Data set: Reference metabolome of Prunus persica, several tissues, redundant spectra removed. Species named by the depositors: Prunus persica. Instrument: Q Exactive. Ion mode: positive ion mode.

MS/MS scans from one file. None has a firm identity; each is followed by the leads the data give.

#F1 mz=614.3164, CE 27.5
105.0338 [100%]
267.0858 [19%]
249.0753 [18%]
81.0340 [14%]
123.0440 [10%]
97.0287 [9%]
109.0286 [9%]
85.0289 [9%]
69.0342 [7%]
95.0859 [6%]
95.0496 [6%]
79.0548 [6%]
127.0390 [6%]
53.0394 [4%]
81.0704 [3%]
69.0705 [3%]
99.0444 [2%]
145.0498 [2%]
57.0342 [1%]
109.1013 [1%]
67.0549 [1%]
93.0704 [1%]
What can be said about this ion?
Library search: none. Tentative formulas, best first: C30H48NO12+, score 0.66. The first would be C30H44O12 as [M+NH4]+. Assuming C30H48NO12+: fragment formulas: 267.0858 C13H15O6+, 249.0753 C13H13O5+, 127.0390 C6H7O3+, 123.0440 C7H7O2+, 109.0286 C6H5O2+, 105.0338 C7H5O+, 97.0287 C5H5O2+, 95.0859 C7H11+, 95.0496 C6H7O+, 85.0289 C4H5O2+, 81.0340 C5H5O+, 79.0548 C6H7+, 69.0342 C4H5O+.

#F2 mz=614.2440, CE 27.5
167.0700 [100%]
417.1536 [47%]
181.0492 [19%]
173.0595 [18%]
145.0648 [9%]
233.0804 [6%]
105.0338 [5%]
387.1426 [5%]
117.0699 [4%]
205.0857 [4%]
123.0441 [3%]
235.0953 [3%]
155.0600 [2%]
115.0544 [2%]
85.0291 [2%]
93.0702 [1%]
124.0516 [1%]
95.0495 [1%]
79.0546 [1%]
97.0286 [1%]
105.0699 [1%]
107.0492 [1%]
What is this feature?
Tentatively COc1cc(C(=O)C2COC(c3cc(OC)c(OC4OC(CO)C(O)C(O)C4O)c(OC)c3)C2CO)cc(OC)c1O or a related isomer (C28H36O14, [M+NH4]+). Likely class: Lignan glycosides.
Peak formulas, by exact mass: m/z 105.0338 C7H5O+; m/z 145.0648 C10H9O+; m/z 167.0700 C9H11O3+; m/z 173.0595 C11H9O2+; m/z 181.0492 C9H9O4+; m/z 233.0804 C13H13O4+; m/z 417.1536 C22H25O8+

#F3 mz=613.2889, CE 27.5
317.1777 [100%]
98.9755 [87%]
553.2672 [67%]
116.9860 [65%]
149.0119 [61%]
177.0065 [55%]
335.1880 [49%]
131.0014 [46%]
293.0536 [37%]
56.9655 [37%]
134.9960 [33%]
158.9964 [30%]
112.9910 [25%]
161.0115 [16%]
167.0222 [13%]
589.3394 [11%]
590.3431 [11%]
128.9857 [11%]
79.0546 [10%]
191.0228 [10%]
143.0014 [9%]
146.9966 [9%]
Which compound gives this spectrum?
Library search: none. Formula: undetermined. Neutral losses: C2H4O2 to 553.2672. By mass alone: 79.0546 C6H7+.
